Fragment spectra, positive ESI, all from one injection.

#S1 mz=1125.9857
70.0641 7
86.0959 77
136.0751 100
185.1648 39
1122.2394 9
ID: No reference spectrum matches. No formula scored well. Low-mass fragments fit 86.0959 C5H12N+, 70.0641 C4H8N+. Often a marker: 86.0959 (leucine or isoleucine immonium); isomers are possible. Retention 8.2 min.

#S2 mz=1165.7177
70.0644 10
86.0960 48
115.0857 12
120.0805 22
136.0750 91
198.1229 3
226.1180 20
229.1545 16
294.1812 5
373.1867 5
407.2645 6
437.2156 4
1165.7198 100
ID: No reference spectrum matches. No formula scored well. Low-mass fragments fit 120.0805 C8H10N+, 115.0857 C5H11N2O+, 86.0960 C5H12N+, 70.0644 C4H8N+. Often a marker: 120.0805 (phenylalanine immonium), 86.0960 (leucine or isoleucine immonium); isomers are possible. Retention 8.2 min.

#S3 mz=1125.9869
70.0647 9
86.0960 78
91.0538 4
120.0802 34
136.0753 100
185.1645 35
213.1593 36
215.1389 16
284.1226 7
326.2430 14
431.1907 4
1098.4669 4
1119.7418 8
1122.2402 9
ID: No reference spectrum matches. No formula scored well. Low-mass fragments fit 136.0753 C8H10NO+, 120.0802 C8H10N+, 86.0960 C5H12N+, 70.0647 C4H8N+. Often a marker: 136.0753 (tyrosine immonium), 120.0802 (phenylalanine immonium), 86.0960 (leucine or isoleucine immonium); isomers are possible. Retention 8.2 min.

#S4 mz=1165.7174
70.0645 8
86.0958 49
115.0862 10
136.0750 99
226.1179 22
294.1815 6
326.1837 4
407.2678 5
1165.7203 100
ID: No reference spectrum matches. No formula scored well. Low-mass fragments fit 115.0862 C5H11N2O+, 86.0958 C5H12N+, 70.0645 C4H8N+. Often a marker: 86.0958 (leucine or isoleucine immonium); isomers are possible. Retention 8.3 min.

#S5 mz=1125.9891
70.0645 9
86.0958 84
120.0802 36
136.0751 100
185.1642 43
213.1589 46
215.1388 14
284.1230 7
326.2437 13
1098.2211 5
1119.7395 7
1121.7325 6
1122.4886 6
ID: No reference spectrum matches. No formula scored well. Low-mass fragments fit 120.0802 C8H10N+, 86.0958 C5H12N+, 70.0645 C4H8N+. Often a marker: 120.0802 (phenylalanine immonium), 86.0958 (leucine or isoleucine immonium); isomers are possible. Retention 8.4 min.

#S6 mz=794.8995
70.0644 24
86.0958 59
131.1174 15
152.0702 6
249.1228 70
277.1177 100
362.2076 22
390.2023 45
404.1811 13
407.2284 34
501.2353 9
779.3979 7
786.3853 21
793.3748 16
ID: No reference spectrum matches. No formula scored well. Low-mass fragments fit 152.0702 C8H10NO2+, 131.1174 C6H15N2O+, 86.0958 C5H12N+, 70.0644 C4H8N+. Often a marker: 86.0958 (leucine or isoleucine immonium), 70.0644 (proline immonium); isomers are possible. Retention 9.4 min.

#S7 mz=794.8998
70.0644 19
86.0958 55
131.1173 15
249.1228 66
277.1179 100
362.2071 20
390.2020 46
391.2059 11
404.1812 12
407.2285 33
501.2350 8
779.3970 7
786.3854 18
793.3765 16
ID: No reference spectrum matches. No formula scored well. Low-mass fragments fit 86.0958 C5H12N+, 70.0644 C4H8N+. Often a marker: 86.0958 (leucine or isoleucine immonium), 70.0644 (proline immonium); isomers are possible. Retention 9.5 min.

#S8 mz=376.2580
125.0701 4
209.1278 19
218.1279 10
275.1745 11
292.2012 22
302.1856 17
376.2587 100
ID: Tentatively CC(C)(C)C(=O)Nc1cc(NC(=O)C(C)(C)C)cc(NC(=O)C(C)(C)C)c1 (C21H33N3O3, [M+H]+). Class: Benzene and substituted derivatives. Retention 10.3 min.
Assigned peaks: 376.2587 C21H34N3O3+ precursor | 302.1856 C17H24N3O2+ loss of C4H10O | 292.2012 C16H26N3O2+ loss of C5H8O | 275.1745 C16H23N2O2+ | 218.1279 C12H16N3O+ | 209.1278 C11H17N2O2+ | 125.0701 C6H9N2O+
Possible structures for C21H33N3O3 [M+H]+ (probability): CC(C)(C)C(=O)Nc1cc(NC(=O)C(C)(C)C)cc(NC(=O)C(C)(C)C)c1 (68%) | something else (32%)

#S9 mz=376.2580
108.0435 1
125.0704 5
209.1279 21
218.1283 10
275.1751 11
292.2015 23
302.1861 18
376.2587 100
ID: Tentatively CC(C)(C)C(=O)Nc1cc(NC(=O)C(C)(C)C)cc(NC(=O)C(C)(C)C)c1 (C21H33N3O3, [M+H]+). Retention 10.4 min.
Assigned peaks: 376.2587 C21H34N3O3+ precursor | 292.2015 C16H26N3O2+ loss of C5H8O | 275.1751 C16H23N2O2+ | 218.1283 C12H16N3O+ | 209.1279 C11H17N2O2+ | 125.0704 C6H9N2O+
Possible structures for C21H33N3O3 [M+H]+ (probability): CC(C)(C)C(=O)Nc1cc(NC(=O)C(C)(C)C)cc(NC(=O)C(C)(C)C)c1 (68%) | something else (32%)

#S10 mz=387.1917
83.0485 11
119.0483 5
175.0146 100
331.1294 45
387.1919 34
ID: Ion formula probably C21H27N2O5+. This scan alone may not settle the call. Retention 10.8 min.

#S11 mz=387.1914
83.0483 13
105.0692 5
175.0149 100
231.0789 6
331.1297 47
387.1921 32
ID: Ion formula probably C21H27N2O5+. This scan alone may not settle the call. Retention 10.8 min.

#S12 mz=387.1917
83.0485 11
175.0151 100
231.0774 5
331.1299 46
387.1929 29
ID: Ion formula probably C21H27N2O5+. This scan alone may not settle the call. Retention 11.0 min.

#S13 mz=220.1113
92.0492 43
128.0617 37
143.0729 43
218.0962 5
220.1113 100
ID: [M+H]+ of C16H13N, probably N-Phenyl-1-naphthylamine, c1ccc(Nc2cccc3ccccc23)cc1. Retention 12.3 min.
Assigned peaks: 220.1113 C16H14N+ precursor | 143.0729 C10H9N+• | 128.0617 C10H8+• | 92.0492 C6H6N+
Possible structures for C16H13N [M+H]+ (probability): N-Phenyl-1-naphthylamine, c1ccc(Nc2cccc3ccccc23)cc1 (70%) | N-Phenyl-2-naphthylamine, c1ccc(Nc2ccc3ccccc3c2)cc1 (11%) | something else (19%)

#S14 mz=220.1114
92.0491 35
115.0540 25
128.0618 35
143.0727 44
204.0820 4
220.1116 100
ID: [M+H]+ of C16H13N, probably N-phenyl-2H-naphthalen-1-imine, C1=Cc2ccccc2C(=Nc2ccccc2)C1. Retention 12.5 min.
Assigned peaks: 220.1116 C16H14N+ precursor | 143.0727 C10H9N+• | 128.0618 C10H8+• | 115.0540 C9H7+ | 92.0491 C6H6N+
Possible structures for C16H13N [M+H]+ (probability): N-phenyl-2H-naphthalen-1-imine, C1=Cc2ccccc2C(=Nc2ccccc2)C1 (72%) | N-phenyl-1H-naphthalen-2-imine, C1=Cc2ccccc2CC1=Nc1ccccc1 (6%) | something else (22%)

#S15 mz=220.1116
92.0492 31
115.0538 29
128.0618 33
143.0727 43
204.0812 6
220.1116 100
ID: [M+H]+ of C16H13N, probably N-phenyl-2H-naphthalen-1-imine, C1=Cc2ccccc2C(=Nc2ccccc2)C1. Retention 12.6 min.
Assigned peaks: 220.1116 C16H14N+ precursor | 143.0727 C10H9N+• | 128.0618 C10H8+• | 115.0538 C9H7+ | 92.0492 C6H6N+
Possible structures for C16H13N [M+H]+ (probability): N-phenyl-2H-naphthalen-1-imine, C1=Cc2ccccc2C(=Nc2ccccc2)C1 (72%) | N-phenyl-1H-naphthalen-2-imine, C1=Cc2ccccc2CC1=Nc1ccccc1 (6%) | something else (22%)

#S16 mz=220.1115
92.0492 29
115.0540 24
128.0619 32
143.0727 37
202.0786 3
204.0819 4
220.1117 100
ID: [M+H]+ of C16H13N, probably N-phenyl-2H-naphthalen-1-imine, C1=Cc2ccccc2C(=Nc2ccccc2)C1. Retention 12.8 min.
Assigned peaks: 220.1117 C16H14N+ precursor | 143.0727 C10H9N+• | 128.0619 C10H8+• | 115.0540 C9H7+ | 92.0492 C6H6N+
Possible structures for C16H13N [M+H]+ (probability): N-phenyl-2H-naphthalen-1-imine, C1=Cc2ccccc2C(=Nc2ccccc2)C1 (72%) | N-phenyl-1H-naphthalen-2-imine, C1=Cc2ccccc2CC1=Nc1ccccc1 (6%) | something else (22%)

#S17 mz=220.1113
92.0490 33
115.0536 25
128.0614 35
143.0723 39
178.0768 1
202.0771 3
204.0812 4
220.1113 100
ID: [M+H]+ of C16H13N, probably N-phenyl-2H-naphthalen-1-imine, C1=Cc2ccccc2C(=Nc2ccccc2)C1. Class: Naphthalenes. Retention 12.8 min.
Assigned peaks: 220.1113 C16H14N+ precursor | 143.0723 C10H9N+• | 128.0614 C10H8+• | 115.0536 C9H7+ | 92.0490 C6H6N+
Possible structures for C16H13N [M+H]+ (probability): N-phenyl-2H-naphthalen-1-imine, C1=Cc2ccccc2C(=Nc2ccccc2)C1 (72%) | N-phenyl-1H-naphthalen-2-imine, C1=Cc2ccccc2CC1=Nc1ccccc1 (6%) | something else (22%)

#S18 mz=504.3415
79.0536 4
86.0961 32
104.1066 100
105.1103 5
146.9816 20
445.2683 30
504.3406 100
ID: A weak lead: LPC O-16:0, C24H52NO6P, [M+Na]+. Retention 13.0 min.
Assigned peaks: 504.3406 C24H52NNaO6P+ precursor | 445.2683 C21H43NaO6P+ loss of C3H9N | 146.9816 C2H5NaO4P+ | 104.1066 C5H14NO+ | 86.0961 C5H12N+

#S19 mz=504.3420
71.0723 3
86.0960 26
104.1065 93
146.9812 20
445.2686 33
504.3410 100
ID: A weak lead: LPC O-16:0, C24H52NO6P, [M+Na]+. Retention 13.2 min.
Assigned peaks: 504.3410 C24H52NNaO6P+ precursor | 445.2686 C21H43NaO6P+ loss of C3H9N | 146.9812 C2H5NaO4P+ | 104.1065 C5H14NO+ | 86.0960 C5H12N+

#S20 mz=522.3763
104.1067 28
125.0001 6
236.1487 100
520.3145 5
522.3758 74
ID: Ion formula probably C30H52NO6+. Retention 13.2 min.
Assigned peaks: 522.3758 C30H52NO6+ precursor | 236.1487 C10H22NO5+ | 104.1067 C5H14NO+

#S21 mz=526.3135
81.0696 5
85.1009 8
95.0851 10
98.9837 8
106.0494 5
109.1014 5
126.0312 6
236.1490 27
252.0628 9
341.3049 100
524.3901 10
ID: Likely the lipid LPS 18:0 (C24H48NO9P, [M+H]+). Retention 13.3 min.
Assigned peaks: 341.3049 C21H41O3+ | 236.1490 C10H22NO5+ | 126.0312 C2H9NO3P+ | 109.1014 C8H13+ | 106.0494 C3H8NO3+ | 98.9837 H4O4P+ | 95.0851 C7H11+ | 85.1009 C6H13+ | 81.0696 C6H9+

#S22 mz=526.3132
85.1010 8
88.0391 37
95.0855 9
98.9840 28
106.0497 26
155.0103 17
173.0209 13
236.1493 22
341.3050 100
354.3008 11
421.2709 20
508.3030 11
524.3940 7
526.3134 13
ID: A weak lead: LPS 18:0, C24H48NO9P, [M+H]+. Retention 13.5 min.
Assigned peaks: 526.3134 C24H49NO9P+ precursor | 508.3030 C24H47NO8P+ loss of H2O | 421.2709 C21H42O6P+ | 341.3050 C21H41O3+ | 236.1493 C10H22NO5+ | 173.0209 C3H10O6P+ | 155.0103 C3H8O5P+ | 106.0497 C3H8NO3+ | 98.9840 H4O4P+ | 95.0855 C7H11+ | 88.0391 C3H6NO2+ | 85.1010 C6H13+

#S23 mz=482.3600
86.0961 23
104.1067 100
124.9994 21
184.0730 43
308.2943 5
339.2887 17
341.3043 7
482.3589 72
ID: Likely the lipid LPC O-16:0 (C24H52NO6P, [M+H]+). Retention 13.6 min.
Assigned peaks: 482.3589 C24H53NO6P+ precursor | 341.3043 C21H41O3+ | 339.2887 C21H39O3+ | 124.9994 C2H6O4P+ | 104.1067 C5H14NO+ | 86.0961 C5H12N+

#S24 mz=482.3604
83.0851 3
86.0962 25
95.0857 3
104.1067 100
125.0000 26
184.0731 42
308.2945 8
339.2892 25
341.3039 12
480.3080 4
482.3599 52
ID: Likely the lipid LPC O-16:0 (C24H52NO6P, [M+H]+). Retention 13.6 min.
Assigned peaks: 482.3599 C24H53NO6P+ precursor | 341.3039 C21H41O3+ | 339.2892 C21H39O3+ | 125.0000 C2H6O4P+ | 104.1067 C5H14NO+ | 86.0962 C5H12N+

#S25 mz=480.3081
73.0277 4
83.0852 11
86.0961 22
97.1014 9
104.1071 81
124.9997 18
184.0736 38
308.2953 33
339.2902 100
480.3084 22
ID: Ion formula C23H47NO7P+; adduct and structure open. Retention 13.7 min.
Assigned peaks: 480.3084 C23H47NO7P+ precursor | 124.9997 C2H6O4P+ | 104.1071 C5H14NO+ | 97.1014 C7H13+ | 86.0961 C5H12N+ | 83.0852 C6H11+

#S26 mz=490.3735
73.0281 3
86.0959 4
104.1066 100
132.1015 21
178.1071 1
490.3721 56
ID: Likely LDGCC 16:0, CCCCCCCCCCCCCCCC(=O)OCC(O)COC(OCC[N+](C)(C)C)C(=O)[O-] or a close isomer (C26H51NO7, [M+H]+). Retention 13.8 min.
Assigned peaks: 490.3721 C26H52NO7+ precursor | 132.1015 C6H14NO2+ | 104.1066 C5H14NO+ | 86.0959 C5H12N+
Possible structures for C26H51NO7 [M+H]+ (probability): LDGCC 16:0, CCCCCCCCCCCCCCCC(=O)OCC(O)COC(OCC[N+](C)(C)C)C(=O)[O-] (84%) | something else (16%)

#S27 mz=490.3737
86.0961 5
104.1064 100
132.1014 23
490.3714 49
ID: Likely LDGCC 16:0, CCCCCCCCCCCCCCCC(=O)OCC(O)COC(OCC[N+](C)(C)C)C(=O)[O-] or a close isomer (C26H51NO7, [M+H]+). Retention 13.8 min.
Assigned peaks: 490.3714 C26H52NO7+ precursor | 132.1014 C6H14NO2+ | 104.1064 C5H14NO+ | 86.0961 C5H12N+
Possible structures for C26H51NO7 [M+H]+ (probability): LDGCC 16:0, CCCCCCCCCCCCCCCC(=O)OCC(O)COC(OCC[N+](C)(C)C)C(=O)[O-] (84%) | something else (16%)

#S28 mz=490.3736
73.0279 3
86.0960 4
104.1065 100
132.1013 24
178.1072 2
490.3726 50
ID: Likely LDGCC 16:0, CCCCCCCCCCCCCCCC(=O)OCC(O)COC(OCC[N+](C)(C)C)C(=O)[O-] or a close isomer (C26H51NO7, [M+H]+). Retention 13.8 min.
Assigned peaks: 490.3726 C26H52NO7+ precursor | 132.1013 C6H14NO2+ | 104.1065 C5H14NO+ | 86.0960 C5H12N+
Possible structures for C26H51NO7 [M+H]+ (probability): LDGCC 16:0, CCCCCCCCCCCCCCCC(=O)OCC(O)COC(OCC[N+](C)(C)C)C(=O)[O-] (84%) | something else (16%)

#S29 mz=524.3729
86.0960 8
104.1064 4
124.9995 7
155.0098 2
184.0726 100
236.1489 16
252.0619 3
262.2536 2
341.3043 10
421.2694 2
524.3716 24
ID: Ion formula probably C26H55NO7P+. This scan alone may not settle the call. Retention 13.8 min.
Assigned peaks: 524.3716 C26H55NO7P+ precursor | 341.3043 C21H41O3+ | 124.9995 C2H6O4P+ | 104.1064 C5H14NO+ | 86.0960 C5H12N+

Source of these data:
Organism: Orbicella faveolata
Mass spectrometer: impact II
Preparation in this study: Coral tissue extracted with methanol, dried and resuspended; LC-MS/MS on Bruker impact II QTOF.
Time: Summer
Material: coral tissue extract
Setting: ECA
Treatment: amoxicillin
Title: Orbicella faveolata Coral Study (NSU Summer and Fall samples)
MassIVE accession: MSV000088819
